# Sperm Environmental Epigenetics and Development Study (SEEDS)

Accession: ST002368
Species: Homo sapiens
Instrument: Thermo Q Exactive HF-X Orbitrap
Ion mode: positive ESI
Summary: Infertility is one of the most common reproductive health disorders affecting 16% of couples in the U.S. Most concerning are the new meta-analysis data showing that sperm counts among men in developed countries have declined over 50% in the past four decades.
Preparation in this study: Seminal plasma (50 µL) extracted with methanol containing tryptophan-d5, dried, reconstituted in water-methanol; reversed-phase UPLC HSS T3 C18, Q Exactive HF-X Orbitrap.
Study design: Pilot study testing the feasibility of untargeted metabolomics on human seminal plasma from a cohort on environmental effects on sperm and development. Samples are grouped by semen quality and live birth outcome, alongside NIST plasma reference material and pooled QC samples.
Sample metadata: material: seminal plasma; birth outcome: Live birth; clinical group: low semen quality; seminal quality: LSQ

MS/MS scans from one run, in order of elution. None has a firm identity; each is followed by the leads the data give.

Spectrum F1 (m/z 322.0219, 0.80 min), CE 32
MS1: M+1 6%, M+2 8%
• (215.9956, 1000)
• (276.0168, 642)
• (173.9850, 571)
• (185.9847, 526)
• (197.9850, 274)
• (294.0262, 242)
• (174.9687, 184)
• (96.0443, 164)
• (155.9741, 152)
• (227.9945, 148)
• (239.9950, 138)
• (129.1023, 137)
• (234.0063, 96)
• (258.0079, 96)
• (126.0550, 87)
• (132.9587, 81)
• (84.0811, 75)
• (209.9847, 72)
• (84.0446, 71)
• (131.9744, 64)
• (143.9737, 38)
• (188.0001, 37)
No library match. Formula candidates: C8H15NNaO7P2+ 0.17. Losses from the precursor: CO to 294.0262, CH2O2 to 276.0168. By mass alone: 126.0550 C6H8NO2+, 96.0443 C5H6NO+, 84.0811 C5H10N+, 84.0446 C4H6NO+.

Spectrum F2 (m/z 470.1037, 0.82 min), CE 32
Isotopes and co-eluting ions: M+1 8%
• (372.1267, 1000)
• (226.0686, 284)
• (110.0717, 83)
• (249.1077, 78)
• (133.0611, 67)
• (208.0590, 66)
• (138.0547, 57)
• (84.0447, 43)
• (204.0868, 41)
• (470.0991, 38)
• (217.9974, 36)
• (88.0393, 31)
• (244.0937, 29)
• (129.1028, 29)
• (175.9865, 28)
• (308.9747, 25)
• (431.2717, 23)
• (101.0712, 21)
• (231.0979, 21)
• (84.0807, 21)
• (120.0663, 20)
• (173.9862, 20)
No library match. No formula scored well. Losses from the precursor: H3PO4 to 372.1267. By mass alone: 138.0547 C7H8NO2+, 110.0717 C5H8N3+.

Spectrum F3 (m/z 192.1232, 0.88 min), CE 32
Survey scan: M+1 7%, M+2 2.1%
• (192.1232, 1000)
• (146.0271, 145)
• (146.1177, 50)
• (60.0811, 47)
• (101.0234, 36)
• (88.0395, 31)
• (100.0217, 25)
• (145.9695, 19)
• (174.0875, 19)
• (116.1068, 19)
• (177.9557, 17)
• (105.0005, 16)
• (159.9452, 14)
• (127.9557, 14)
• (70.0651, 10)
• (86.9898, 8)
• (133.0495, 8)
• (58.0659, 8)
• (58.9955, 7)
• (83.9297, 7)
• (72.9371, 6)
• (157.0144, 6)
The ion is C8H18NO4+.

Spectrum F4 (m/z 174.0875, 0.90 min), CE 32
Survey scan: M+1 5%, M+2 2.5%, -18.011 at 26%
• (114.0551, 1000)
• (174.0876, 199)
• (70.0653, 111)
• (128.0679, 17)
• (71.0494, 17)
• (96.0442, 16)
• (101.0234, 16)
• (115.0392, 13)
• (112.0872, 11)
Tentatively 2-oxoarginine, N=C(N)NCCCC(=O)C(=O)O (C6H11N3O3, [M+H]+). Likely class: Carboxylic acids and derivatives.
Chance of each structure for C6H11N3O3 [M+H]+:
  2-oxoarginine, N=C(N)NCCCC(=O)C(=O)O, p=0.69
  other, p=0.31
Fragment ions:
  70.0653 = C4H8N+
  114.0551 = C5H8NO2+ (loss of CH4N2O)
  174.0876 = C6H12N3O3+ precursor

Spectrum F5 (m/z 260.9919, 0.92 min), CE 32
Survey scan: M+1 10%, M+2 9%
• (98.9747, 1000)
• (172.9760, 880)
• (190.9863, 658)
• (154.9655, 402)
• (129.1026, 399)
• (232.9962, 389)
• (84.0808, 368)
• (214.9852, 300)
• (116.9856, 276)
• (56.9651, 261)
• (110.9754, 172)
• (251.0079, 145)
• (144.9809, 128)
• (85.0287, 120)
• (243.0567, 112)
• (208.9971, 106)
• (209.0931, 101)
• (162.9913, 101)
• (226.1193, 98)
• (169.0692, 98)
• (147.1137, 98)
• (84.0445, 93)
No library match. No formula scored well. Losses from the precursor: CO to 232.9962. By mass alone: 85.0287 C4H5O2+.

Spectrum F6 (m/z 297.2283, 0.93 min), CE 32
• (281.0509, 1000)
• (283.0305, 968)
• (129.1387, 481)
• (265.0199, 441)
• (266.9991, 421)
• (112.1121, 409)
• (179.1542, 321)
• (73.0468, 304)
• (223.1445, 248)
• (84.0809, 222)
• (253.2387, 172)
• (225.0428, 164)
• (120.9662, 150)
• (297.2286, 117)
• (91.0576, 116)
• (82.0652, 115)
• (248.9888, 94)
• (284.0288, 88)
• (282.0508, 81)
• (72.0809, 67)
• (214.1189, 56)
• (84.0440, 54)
Likely metal adduct ion. The spectrum may be mixed.

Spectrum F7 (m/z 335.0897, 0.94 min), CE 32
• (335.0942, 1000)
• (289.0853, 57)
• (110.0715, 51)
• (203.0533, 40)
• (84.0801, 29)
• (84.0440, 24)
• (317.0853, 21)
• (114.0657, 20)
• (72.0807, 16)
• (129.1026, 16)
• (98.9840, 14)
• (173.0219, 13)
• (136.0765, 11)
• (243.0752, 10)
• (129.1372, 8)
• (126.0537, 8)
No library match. No formula scored well. Losses from the precursor: CH2O2 to 289.0853. By mass alone: 129.1026 C6H13N2O+, 110.0715 C5H8N3+, 84.0440 C4H6NO+, 72.0807 C4H10N+. The spectrum may be mixed.

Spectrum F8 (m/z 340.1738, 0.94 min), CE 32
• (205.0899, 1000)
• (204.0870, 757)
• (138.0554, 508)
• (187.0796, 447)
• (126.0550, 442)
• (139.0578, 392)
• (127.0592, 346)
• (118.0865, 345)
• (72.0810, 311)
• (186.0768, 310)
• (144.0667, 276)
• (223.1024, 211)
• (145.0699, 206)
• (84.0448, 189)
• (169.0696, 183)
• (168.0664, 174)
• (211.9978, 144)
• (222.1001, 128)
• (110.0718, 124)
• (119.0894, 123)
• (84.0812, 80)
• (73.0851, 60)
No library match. No formula scored well. By mass alone: 138.0554 C7H8NO2+, 126.0550 C6H8NO2+, 118.0865 C5H12NO2+, 110.0718 C5H8N3+, 84.0812 C5H10N+, 84.0448 C4H6NO+, 72.0810 C4H10N+. The spectrum may be mixed.

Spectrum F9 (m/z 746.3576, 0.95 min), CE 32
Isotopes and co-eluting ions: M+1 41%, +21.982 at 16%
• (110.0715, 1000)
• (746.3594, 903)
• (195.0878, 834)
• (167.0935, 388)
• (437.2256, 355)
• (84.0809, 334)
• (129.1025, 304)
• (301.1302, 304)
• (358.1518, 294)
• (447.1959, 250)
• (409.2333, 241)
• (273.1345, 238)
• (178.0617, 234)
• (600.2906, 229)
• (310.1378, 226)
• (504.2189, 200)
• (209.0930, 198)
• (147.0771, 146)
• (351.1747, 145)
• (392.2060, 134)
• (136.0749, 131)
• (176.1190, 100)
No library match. No formula scored well. By mass alone: 147.0771 C5H11N2O3+, 129.1025 C6H13N2O+, 110.0715 C5H8N3+, 84.0809 C5H10N+.

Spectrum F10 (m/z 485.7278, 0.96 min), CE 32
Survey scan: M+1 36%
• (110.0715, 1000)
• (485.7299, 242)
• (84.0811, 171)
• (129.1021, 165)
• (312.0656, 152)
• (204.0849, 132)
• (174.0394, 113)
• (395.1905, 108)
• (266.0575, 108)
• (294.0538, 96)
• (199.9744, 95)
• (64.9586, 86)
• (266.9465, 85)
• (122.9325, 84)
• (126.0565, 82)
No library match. No formula scored well. By mass alone: 129.1021 C6H13N2O+, 110.0715 C5H8N3+, 84.0811 C5H10N+.

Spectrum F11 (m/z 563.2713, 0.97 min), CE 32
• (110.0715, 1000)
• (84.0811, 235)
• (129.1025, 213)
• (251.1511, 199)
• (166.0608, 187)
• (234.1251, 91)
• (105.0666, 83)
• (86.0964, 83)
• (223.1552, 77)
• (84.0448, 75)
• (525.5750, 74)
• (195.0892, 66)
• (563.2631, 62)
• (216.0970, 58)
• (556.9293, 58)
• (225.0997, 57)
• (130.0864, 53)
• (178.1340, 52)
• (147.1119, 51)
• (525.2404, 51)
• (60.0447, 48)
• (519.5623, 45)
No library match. No formula scored well. By mass alone: 166.0608 C7H8N3O2+, 130.0864 C6H12NO2+, 129.1025 C6H13N2O+, 110.0715 C5H8N3+, 86.0964 C5H12N+, 84.0811 C5H10N+, 84.0448 C4H6NO+. The spectrum may be mixed.

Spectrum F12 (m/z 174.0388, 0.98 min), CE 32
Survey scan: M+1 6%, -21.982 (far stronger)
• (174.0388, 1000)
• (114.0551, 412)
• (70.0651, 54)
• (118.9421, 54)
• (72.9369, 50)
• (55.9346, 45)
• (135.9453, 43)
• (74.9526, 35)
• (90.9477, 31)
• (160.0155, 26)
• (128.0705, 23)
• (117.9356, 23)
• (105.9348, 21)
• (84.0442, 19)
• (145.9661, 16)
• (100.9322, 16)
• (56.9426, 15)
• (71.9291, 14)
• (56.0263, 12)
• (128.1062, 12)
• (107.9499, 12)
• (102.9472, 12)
Ion formula probably C5H5N5NaO+. This ion alone may not settle the call.

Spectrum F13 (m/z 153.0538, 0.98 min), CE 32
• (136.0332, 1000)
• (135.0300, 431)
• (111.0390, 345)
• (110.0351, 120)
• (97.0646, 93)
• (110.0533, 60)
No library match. No formula scored well. By mass alone: 110.0351 C4H4N3O+, 97.0646 C6H9O+. The spectrum may be mixed.

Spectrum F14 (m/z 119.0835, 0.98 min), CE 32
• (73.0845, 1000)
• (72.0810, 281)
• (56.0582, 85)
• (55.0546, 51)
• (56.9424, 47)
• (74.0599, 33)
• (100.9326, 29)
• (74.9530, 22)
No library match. No formula scored well. By mass alone: 72.0810 C4H10N+, 55.0546 C4H7+. The spectrum may be mixed.

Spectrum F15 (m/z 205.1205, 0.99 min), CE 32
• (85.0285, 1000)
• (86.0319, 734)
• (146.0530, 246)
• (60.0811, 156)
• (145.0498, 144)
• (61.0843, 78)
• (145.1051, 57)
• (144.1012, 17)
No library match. No formula scored well. By mass alone: 145.0498 C6H9O4+, 85.0285 C4H5O2+, 60.0811 C3H10N+. The spectrum may be mixed.

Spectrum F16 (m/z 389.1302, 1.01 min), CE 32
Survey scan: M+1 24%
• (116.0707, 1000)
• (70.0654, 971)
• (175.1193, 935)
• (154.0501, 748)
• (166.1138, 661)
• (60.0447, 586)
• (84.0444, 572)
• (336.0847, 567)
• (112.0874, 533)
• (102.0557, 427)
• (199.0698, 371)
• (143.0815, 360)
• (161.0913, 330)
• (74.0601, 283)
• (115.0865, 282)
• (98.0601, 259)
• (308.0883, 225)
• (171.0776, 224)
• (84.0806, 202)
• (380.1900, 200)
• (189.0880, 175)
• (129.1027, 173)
Ion formula probably C14H21N4O9+. This scan alone may not settle the call.
Fragment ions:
  60.0447 = C2H6NO+
  70.0654 = C4H8N+
  74.0601 = C3H8NO+
  84.0444 = C4H6NO+
  84.0806 = C5H10N+
  98.0601 = C5H8NO+
  102.0557 = C4H8NO2+
  112.0874 = C5H10N3+
  115.0865 = C5H11N2O+
  116.0707 = C5H10NO2+
  129.1027 = C6H13N2O+
  143.0815 = C6H11N2O2+
  154.0501 = C7H8NO3+
  161.0913 = C6H13N2O3+
  175.1193 = C6H15N4O2+
  189.0880 = C7H13N2O4+
  308.0883 = C13H14N3O6+ (loss of CH7NO3)

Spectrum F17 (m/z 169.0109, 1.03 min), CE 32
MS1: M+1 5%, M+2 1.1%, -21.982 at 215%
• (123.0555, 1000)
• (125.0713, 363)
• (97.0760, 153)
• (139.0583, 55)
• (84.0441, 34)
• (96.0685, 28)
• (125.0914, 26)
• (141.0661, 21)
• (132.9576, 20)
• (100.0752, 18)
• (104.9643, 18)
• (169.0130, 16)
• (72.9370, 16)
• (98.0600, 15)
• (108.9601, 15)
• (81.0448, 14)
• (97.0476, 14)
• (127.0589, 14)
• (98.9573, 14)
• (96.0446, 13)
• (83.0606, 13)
The ion is C5H6NaO5+. This ion alone may not settle the call. Some main peaks are unassigned, so the spectrum may be mixed.

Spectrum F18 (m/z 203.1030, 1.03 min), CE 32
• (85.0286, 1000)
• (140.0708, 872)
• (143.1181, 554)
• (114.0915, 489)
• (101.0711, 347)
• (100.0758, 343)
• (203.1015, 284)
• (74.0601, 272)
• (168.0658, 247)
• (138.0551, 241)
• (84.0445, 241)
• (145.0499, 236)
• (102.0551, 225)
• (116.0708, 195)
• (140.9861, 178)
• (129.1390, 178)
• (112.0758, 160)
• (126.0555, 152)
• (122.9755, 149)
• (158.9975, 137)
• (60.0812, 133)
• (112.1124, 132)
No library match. No formula scored well. By mass alone: 145.0499 C6H9O4+, 143.1181 C7H15N2O+, 140.0708 C7H10NO2+, 126.0555 C6H8NO2+, 116.0708 C5H10NO2+, 114.0915 C6H12NO+, 112.0758 C6H10NO+, 102.0551 C4H8NO2+, 101.0711 C4H9N2O+, 100.0758 C5H10NO+, 85.0286 C4H5O2+, 84.0445 C4H6NO+, 74.0601 C3H8NO+, 60.0812 C3H10N+. The spectrum may be mixed.

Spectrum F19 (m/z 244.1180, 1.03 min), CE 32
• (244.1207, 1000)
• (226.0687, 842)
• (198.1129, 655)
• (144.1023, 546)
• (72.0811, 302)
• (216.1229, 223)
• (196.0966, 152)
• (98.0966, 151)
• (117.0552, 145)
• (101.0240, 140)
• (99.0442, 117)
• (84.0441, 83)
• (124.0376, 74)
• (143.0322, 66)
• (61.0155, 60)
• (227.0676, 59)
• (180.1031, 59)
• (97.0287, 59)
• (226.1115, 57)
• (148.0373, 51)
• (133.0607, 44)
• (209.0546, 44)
The ion is C11H18NO5+. Possibly formed in the source. The spectrum may be mixed.
Fragment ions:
  72.0811 = C4H10N+
  84.0441 = C4H6NO+
  97.0287 = C5H5O2+
  98.0966 = C6H12N+
  99.0442 = C5H7O2+
  101.0240 = C4H5O3+
  117.0552 = C5H9O3+
  144.1023 = C7H14NO2+
  180.1031 = C10H14NO2+ (loss of CH2O2 + H2O)
  196.0966 = C10H14NO3+ (loss of CH4O2)
  198.1129 = C10H16NO3+ (loss of CH2O2)
  216.1229 = C10H18NO4+ (loss of CO)
  244.1207 = C11H18NO5+ precursor

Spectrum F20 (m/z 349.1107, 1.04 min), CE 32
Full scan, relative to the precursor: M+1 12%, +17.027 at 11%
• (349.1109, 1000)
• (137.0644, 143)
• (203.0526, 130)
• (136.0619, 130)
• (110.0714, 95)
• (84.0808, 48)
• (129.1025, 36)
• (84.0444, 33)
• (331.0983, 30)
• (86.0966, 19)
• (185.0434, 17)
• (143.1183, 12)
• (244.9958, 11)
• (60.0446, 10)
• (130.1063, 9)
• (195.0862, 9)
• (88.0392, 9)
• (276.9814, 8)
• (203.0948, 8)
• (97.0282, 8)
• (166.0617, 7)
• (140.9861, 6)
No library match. No formula scored well. Losses from the precursor: C6H10O4 to 203.0526. By mass alone: 143.1183 C7H15N2O+, 136.0619 C5H6N5+, 129.1025 C6H13N2O+, 110.0714 C5H8N3+, 97.0282 C5H5O2+, 88.0392 C3H6NO2+, 86.0966 C5H12N+, 84.0808 C5H10N+, 84.0444 C4H6NO+, 60.0446 C2H6NO+.

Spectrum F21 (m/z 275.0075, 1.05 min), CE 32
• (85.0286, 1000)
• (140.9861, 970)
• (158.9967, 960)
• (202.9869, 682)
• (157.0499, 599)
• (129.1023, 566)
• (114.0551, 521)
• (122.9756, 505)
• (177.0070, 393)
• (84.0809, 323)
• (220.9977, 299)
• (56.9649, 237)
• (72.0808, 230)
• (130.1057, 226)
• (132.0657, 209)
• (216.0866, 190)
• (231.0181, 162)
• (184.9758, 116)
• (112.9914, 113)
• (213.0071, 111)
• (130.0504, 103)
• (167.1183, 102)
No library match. No formula scored well. By mass alone: 85.0286 C4H5O2+, 72.0808 C4H10N+. The spectrum may be mixed.

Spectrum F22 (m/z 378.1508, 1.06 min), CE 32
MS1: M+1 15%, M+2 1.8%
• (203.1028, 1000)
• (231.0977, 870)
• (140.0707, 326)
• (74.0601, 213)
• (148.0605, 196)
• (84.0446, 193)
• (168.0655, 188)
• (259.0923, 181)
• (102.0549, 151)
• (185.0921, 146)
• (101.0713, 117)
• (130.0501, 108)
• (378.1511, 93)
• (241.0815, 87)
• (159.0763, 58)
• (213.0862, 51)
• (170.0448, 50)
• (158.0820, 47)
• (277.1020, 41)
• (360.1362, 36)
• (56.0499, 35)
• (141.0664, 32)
Tentatively Thr-Glu-Glu, CC(O)C(N)C(=O)NC(CCC(=O)O)C(=O)NC(CCC(=O)O)C(=O)O or a related isomer (C14H23N3O9, [M+H]+).
Chance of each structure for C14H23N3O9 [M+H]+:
  Thr-Glu-Glu, CC(O)C(N)C(=O)NC(CCC(=O)O)C(=O)NC(CCC(=O)O)C(=O)O, p=0.35
  other, p=0.65
Fragment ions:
  74.0601 = C3H8NO+
  84.0446 = C4H6NO+
  101.0713 = C4H9N2O+
  102.0549 = C4H8NO2+
  130.0501 = C5H8NO3+
  140.0707 = C7H10NO2+
  148.0605 = C5H10NO4+
  158.0820 = C7H12NO3+
  159.0763 = C6H11N2O3+
  168.0655 = C8H10NO3+
  170.0448 = C7H8NO4+
  185.0921 = C8H13N2O3+
  203.1028 = C8H15N2O4+
  213.0862 = C9H13N2O4+
  231.0977 = C9H15N2O5+
  241.0815 = C10H13N2O5+
  259.0923 = C10H15N2O6+
  378.1511 = C14H24N3O9+ precursor
